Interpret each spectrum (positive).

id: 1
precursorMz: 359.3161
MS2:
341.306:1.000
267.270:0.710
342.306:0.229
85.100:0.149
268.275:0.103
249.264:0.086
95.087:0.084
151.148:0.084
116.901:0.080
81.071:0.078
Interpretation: Likely the lipid MG 18:0 (C21H42O4, [M+H]+). Retention 10.2 min.
Fragment ions: 341.306: C21H41O3+; 267.270: C18H35O+; 151.148: C11H19+; 95.087: C7H11+; 85.100: C6H13+; 81.071: C6H9+

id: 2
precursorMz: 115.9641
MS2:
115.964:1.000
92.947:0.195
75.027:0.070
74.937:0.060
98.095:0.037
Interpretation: Likely inorganic or metal-containing ion. A better scan would help confirm this. Retention 10.6 min.

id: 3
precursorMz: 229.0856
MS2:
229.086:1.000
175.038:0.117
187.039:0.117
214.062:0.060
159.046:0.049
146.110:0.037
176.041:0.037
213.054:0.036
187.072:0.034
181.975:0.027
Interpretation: Composition C14H13O3+; not identified further. Retention 10.4 min.

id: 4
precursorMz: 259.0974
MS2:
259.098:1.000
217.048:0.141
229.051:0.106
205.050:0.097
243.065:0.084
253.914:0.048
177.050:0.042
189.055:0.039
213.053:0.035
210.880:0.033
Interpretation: Ion C15H15O4+, likely [M+H]+ of C15H14O4; structure open. Retention 10.3 min.

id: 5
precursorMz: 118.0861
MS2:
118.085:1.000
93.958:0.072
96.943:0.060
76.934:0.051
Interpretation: Ion formula probably C5H12NO2+. Retention 10.8 min.

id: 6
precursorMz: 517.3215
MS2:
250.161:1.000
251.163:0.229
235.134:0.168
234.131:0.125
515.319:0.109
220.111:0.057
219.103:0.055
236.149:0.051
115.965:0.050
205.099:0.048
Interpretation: Ion C36H41N2O+, likely [M+H]+ of C36H40N2O; structure open. A better scan would help confirm this. Retention 10.3 min.
Fragment ions: 250.161: C18H20N+; 220.111: C16H14N+

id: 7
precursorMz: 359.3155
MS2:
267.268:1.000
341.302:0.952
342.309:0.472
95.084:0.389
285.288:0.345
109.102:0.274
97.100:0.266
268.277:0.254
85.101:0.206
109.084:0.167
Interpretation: Ion C21H43O4+, likely [M+H]+ of C21H42O4; structure open. Likely class: Glycerolipids. Retention 10.3 min.
Fragment ions: 341.302: C21H41O3+; 267.268: C18H35O+; 109.102: C8H13+; 97.100: C7H13+; 85.101: C6H13+

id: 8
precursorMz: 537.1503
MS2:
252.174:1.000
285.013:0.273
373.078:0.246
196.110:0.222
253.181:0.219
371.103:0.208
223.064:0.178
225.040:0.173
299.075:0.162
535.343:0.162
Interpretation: Likely siloxane background ion. A better scan would help confirm this. Retention 10.2 min.

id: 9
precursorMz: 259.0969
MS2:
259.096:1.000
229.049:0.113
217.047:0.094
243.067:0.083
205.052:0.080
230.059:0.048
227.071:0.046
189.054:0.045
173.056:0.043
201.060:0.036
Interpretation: Composition C15H15O4+; not identified further. Retention 10.9 min.

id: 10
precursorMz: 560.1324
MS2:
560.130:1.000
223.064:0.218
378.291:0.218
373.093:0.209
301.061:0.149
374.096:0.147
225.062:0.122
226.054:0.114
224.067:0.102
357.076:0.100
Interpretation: Ranked ion formulas (unconfirmed): C33H22NO8+ (score 0.15, explains 59%). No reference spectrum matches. Retention 10.2 min.

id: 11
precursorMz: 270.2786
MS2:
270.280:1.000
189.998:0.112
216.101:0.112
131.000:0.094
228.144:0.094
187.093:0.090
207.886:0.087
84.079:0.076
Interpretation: Ion formula probably C17H36NO+. A better scan would help confirm this. Retention 10.8 min.

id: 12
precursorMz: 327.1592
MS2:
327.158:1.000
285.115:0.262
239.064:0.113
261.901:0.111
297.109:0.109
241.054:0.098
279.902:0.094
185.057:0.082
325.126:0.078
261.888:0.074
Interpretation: Ion formula probably C20H23O4+. Retention 10.2 min.

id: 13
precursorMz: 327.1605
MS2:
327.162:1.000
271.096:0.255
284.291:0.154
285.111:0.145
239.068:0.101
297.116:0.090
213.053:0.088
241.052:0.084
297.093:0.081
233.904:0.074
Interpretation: Composition C20H23O4+; not identified further. A better scan would help confirm this. Retention 10.2 min.

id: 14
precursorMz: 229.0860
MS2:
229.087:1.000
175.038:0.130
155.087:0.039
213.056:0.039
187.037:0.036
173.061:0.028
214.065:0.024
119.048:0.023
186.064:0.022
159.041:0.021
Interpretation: Composition C14H13O3+; not identified further. Retention 10.4 min.

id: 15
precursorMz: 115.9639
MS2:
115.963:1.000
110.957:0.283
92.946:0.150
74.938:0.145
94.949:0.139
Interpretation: Likely inorganic or metal-containing ion. Retention 11.1 min.

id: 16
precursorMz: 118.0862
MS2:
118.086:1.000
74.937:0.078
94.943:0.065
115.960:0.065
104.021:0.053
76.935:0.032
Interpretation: Composition C5H12NO2+; not identified further. Retention 11.1 min.

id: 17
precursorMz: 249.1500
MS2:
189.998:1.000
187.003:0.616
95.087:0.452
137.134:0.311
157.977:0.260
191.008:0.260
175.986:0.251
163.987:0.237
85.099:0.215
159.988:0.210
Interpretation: Ion formula probably C15H21O3+. A better scan would help confirm this. Some main peaks are unassigned, so the spectrum may be mixed. Retention 10.4 min.

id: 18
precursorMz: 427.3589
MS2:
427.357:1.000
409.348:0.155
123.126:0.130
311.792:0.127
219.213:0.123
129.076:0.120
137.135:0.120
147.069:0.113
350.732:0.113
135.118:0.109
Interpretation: Ion formula probably C29H47O2+. A better scan would help confirm this. Retention 11.0 min.

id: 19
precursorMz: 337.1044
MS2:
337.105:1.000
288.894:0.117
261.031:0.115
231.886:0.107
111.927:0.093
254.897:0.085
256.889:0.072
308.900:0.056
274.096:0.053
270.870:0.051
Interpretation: Ion formula probably C18H18NaO5+. A better scan would help confirm this. Retention 11.2 min.

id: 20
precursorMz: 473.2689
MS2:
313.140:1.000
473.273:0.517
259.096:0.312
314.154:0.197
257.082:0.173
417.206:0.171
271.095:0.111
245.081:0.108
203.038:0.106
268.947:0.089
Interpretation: Neutral losses: C4H8 to 417.206. Ranked ion formulas (unconfirmed): C23H41N2O6S+ (score 0.10, explains 77%). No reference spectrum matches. Retention 11.0 min.

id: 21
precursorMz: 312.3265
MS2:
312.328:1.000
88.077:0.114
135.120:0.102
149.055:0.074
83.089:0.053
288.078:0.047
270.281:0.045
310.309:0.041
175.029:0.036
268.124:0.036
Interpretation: Ion formula probably C20H42NO+. Retention 10.9 min.

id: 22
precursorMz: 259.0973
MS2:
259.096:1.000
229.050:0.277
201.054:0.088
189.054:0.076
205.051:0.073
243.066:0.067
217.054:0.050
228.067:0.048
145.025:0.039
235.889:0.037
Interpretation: Ion C15H15O4+, likely [M+H]+ of C15H14O4; structure open. Retention 10.9 min.
Fragment ions: 259.096: precursor; 243.066: C14H11O4+; 229.050: C13H9O4+; 205.051: C11H9O4+; 201.054: C12H9O3+; 189.054: C11H9O3+

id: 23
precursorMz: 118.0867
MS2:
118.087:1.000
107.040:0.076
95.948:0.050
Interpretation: Composition C5H12NO2+; not identified further. A better scan would help confirm this. Retention 10.3 min.

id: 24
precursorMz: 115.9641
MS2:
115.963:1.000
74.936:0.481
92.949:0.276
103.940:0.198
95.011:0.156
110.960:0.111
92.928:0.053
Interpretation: Likely inorganic or metal-containing ion. A better scan would help confirm this. Retention 10.6 min.

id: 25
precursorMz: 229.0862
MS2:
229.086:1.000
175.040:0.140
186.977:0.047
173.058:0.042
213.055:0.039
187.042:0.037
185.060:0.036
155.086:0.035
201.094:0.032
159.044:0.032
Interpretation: Neutral losses: C2H2O3 to 155.086. Small ions: 155.086 C12H11+. Formula: undetermined. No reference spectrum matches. Retention 10.7 min.

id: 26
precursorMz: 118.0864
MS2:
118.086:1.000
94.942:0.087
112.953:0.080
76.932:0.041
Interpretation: Ion formula probably C5H12NO2+. Retention 10.3 min.

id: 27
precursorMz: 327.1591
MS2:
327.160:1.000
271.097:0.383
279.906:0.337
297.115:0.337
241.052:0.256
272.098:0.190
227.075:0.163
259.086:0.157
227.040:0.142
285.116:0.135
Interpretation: Ion formula probably C20H23O4+. Some main peaks are unassigned, so the spectrum may be mixed. Retention 10.8 min.

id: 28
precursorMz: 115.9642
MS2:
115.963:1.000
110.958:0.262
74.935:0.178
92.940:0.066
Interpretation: Likely inorganic or metal-containing ion. Retention 10.6 min.

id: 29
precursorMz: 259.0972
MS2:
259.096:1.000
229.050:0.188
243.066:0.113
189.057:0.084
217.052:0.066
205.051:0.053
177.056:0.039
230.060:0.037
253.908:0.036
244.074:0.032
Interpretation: Ion C15H15O4+, likely [M+H]+ of C15H14O4; structure open. Retention 10.3 min.
Structure candidates for C15H14O4 [M+H]+, most likely first: Ptaeroxylin, CC1=CCc2c(cc3oc(C)cc(=O)c3c2O)OC1, p=0.21; other, p=0.79
Fragment ions: 259.096: precursor; 243.066: C14H11O4+; 229.050: C13H9O4+; 205.051: C11H9O4+; 177.056: C10H9O3+

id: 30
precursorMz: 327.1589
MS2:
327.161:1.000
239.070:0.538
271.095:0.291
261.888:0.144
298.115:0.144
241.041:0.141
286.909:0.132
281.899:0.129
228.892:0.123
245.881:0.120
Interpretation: Ion formula probably C20H23O4+. Retention 10.8 min.

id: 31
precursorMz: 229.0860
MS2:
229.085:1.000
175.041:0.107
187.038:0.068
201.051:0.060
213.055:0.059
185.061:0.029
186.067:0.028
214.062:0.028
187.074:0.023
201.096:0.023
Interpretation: Ion C14H13O3+, likely [M+H]+ of C14H12O3; structure open. Retention 10.4 min.
Structure candidates for C14H12O3 [M+H]+, most likely first: Seselin, CC1(C)C=Cc2c(ccc3ccc(=O)oc23)O1, p=0.18; Xanthyletin, CC1(C)C=Cc2cc3ccc(=O)oc3cc2O1, p=0.11; other, p=0.71
Fragment ions: 229.085: precursor; 213.055: C13H9O3+; 187.074: C12H11O2+; 187.038: C11H7O3+; 185.061: C12H9O2+; 175.041: C10H7O3+

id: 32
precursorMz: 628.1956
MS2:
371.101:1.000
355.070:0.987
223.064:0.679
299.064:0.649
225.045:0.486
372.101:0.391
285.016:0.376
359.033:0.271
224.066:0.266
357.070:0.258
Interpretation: Likely siloxane background ion. Retention 11.2 min.

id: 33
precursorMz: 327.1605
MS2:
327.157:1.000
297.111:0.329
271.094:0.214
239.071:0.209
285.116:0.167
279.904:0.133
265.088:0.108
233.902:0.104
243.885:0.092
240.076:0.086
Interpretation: Ion formula probably C20H23O4+. A better scan would help confirm this. Retention 10.7 min.

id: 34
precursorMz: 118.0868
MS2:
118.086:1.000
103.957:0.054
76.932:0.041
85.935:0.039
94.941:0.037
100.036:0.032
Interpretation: Ion formula probably C5H12NO2+. Retention 10.3 min.

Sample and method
Organism: Citrus sinensis
Instrument: maXis 4G
Preparation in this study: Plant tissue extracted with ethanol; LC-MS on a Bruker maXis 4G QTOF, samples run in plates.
Hlb disease rating: 3.5
Genotype: rootstock: Swingle
Health: Sick
Strain: Hamlin
Material: Roots
Title: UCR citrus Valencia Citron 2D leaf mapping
